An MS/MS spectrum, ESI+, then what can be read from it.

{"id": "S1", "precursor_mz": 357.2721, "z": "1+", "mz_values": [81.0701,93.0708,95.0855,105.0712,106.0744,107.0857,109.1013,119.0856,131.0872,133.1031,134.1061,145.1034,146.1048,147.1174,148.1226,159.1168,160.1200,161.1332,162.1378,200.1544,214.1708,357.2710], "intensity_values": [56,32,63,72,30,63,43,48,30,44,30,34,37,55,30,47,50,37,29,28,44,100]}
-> Fragments with one fitting formula: 147.1174 C11H15+, 119.0856 C9H11+, 109.1013 C8H13+, 107.0857 C8H11+, 95.0855 C7H11+, 93.0708 C7H9+, 81.0701 C6H9+. No formula scored well. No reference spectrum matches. Retention time: 4.3 min.

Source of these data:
Sample origin: Mus musculus
Instrument: Q-Exactive
Preparation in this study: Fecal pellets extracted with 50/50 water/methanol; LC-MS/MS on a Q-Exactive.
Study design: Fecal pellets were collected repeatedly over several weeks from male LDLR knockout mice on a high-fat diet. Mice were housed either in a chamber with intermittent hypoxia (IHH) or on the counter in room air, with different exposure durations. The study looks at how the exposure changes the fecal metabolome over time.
Treatment: room air control
Dose: 8 weeks
Material: feces
Setting: On counter
Extract: 50/50 water/methanol
Medium: high-fat diet
Cage: 4
Genotype: LDLR knockout
Latitude and longitude as deposited: 32.84 N, 117.26 W
Time: collection 8
Dataset: Mouse Fecal Metabolites
MassIVE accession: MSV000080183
